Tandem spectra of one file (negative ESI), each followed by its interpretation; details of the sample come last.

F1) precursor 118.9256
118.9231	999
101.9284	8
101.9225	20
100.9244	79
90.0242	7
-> Reads as inorganic or metal-containing ion. This scan alone may not settle the call. (p = 0.78) The spectrum may be mixed. Retention time: 21.9 min. CE 21.5.

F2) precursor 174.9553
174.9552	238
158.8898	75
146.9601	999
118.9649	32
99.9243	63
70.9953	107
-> Reads as inorganic or metal-containing ion. This scan alone may not settle the call. (p = 0.78). Retention time: 21.9 min. CE 21.5.

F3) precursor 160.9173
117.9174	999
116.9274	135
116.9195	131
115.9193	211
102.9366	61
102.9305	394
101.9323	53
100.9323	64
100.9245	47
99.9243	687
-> Reads as inorganic or metal-containing ion. (p = 0.80) The spectrum may be mixed. Retention time: 21.9 min. CE 21.5.

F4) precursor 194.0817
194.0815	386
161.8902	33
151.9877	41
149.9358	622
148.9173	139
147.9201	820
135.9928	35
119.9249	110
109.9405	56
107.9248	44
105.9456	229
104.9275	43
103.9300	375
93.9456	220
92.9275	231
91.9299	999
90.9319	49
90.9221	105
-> Reads as inorganic or metal-containing ion. (p = 0.80) The spectrum may be mixed. Retention time: 21.9 min. CE 21.5.

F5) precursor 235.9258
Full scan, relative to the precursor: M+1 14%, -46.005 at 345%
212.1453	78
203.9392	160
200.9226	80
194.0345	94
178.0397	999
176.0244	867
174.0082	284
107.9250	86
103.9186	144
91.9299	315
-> Reads as inorganic or metal-containing ion. This scan alone may not settle the call. (p = 0.78). Retention time: 21.9 min. CE 21.5.

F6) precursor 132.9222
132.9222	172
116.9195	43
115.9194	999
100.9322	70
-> Reads as inorganic or metal-containing ion. This scan alone may not settle the call. (p = 0.78). Retention time: 22.0 min. CE 21.5.

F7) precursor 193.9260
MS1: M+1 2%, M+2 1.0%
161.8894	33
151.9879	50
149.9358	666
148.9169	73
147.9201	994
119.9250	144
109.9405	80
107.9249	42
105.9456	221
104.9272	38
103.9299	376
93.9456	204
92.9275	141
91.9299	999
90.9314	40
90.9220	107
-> Reads as inorganic or metal-containing ion. (p = 0.80). Retention time: 22.0 min. CE 21.5.

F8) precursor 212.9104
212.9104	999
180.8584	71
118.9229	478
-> Reads as inorganic or metal-containing ion. (p = 0.80). Retention time: 22.0 min. CE 21.5.

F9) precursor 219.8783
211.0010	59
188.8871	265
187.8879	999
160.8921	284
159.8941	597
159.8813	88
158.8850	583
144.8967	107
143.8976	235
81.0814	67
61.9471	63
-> Reads as inorganic or metal-containing ion. (p = 0.80). Retention time: 22.0 min. CE 21.5.

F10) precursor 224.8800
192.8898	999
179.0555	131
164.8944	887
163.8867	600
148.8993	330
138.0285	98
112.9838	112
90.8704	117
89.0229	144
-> Reads as inorganic or metal-containing ion. (p = 0.80). Retention time: 22.0 min. CE 21.5.

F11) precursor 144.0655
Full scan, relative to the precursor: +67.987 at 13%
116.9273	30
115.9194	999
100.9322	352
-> Reads as inorganic or metal-containing ion. (p = 0.80). Retention time: 22.0 min. CE 21.5.

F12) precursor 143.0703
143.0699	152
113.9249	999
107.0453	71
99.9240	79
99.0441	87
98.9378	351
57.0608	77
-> Reads as inorganic or metal-containing ion. (p = 0.80) The spectrum may be mixed. Retention time: 22.0 min. CE 21.5.

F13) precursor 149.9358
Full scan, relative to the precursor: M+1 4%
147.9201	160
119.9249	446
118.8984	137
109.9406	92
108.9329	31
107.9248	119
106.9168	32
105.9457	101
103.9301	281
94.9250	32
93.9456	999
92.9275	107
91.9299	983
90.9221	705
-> Reads as inorganic or metal-containing ion. (p = 0.80). Retention time: 22.0 min. CE 21.5.

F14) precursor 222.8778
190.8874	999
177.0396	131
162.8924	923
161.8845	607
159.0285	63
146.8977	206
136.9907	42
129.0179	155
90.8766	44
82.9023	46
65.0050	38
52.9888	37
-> Reads as inorganic or metal-containing ion. (p = 0.80). Retention time: 22.0 min. CE 21.5.

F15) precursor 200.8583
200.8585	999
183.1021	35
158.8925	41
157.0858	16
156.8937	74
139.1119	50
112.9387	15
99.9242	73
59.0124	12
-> Reads as inorganic or metal-containing ion. (p = 0.80). Retention time: 22.0 min. CE 21.5.

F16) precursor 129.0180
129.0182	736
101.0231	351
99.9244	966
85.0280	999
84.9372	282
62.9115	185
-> Reads as inorganic or metal-containing ion. This scan alone may not settle the call. (p = 0.78) The spectrum may be mixed. Retention time: 22.0 min. CE 21.5.

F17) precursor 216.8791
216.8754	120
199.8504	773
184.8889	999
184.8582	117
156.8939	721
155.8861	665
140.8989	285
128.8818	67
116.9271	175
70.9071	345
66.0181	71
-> Reads as inorganic or metal-containing ion. (p = 0.80) The spectrum may be mixed. Retention time: 22.0 min. CE 21.5.

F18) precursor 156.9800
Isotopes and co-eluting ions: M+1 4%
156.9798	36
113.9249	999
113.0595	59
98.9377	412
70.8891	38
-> Reads as inorganic or metal-containing ion. (p = 0.80). Retention time: 22.0 min. CE 21.5.

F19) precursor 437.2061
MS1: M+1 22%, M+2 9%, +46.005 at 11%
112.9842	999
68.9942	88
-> Ion formula probably C23H30N2NaO5-. This ion alone may not settle the call. Retention time: 22.0 min. CE 21.5.

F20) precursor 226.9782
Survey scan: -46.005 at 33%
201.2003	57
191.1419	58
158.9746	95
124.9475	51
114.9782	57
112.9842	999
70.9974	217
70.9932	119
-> Ion formula probably C4HF6O4-. This scan alone may not settle the call. Retention time: 22.0 min. CE 21.5.

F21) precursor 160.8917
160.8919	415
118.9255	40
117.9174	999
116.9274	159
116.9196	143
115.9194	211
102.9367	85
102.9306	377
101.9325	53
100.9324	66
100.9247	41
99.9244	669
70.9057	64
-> Reads as inorganic or metal-containing ion. (p = 0.80) The spectrum may be mixed. Retention time: 22.0 min. CE 21.5.

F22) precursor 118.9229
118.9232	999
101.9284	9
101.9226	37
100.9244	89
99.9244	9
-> Reads as inorganic or metal-containing ion. (p = 0.80) The spectrum may be mixed. Retention time: 22.0 min. CE 21.5.

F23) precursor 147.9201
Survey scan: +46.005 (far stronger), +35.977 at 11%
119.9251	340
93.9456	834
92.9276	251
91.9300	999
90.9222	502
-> Reads as inorganic or metal-containing ion. (p = 0.80). Retention time: 22.0 min. CE 21.5.

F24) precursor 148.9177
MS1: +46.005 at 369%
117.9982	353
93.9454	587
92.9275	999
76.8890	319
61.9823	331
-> Reads as inorganic or metal-containing ion. (p = 0.65). Retention time: 22.0 min. CE 21.5.

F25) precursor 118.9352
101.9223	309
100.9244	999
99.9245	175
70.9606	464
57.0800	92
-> Reads as inorganic or metal-containing ion. (p = 0.65) The spectrum may be mixed. Retention time: 22.0 min. CE 21.5.

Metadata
Organism: Solanum lycopersicum
Instrument: Thermo Q Exactive Plus Orbitrap
Study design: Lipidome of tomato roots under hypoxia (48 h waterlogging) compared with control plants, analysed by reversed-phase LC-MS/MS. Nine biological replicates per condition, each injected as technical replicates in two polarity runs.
Strain: Moneymaker
Material: roots
Treatment: hypoxia (48 h waterlogging)
Method: C30 reversed phase, negative mode
Extract: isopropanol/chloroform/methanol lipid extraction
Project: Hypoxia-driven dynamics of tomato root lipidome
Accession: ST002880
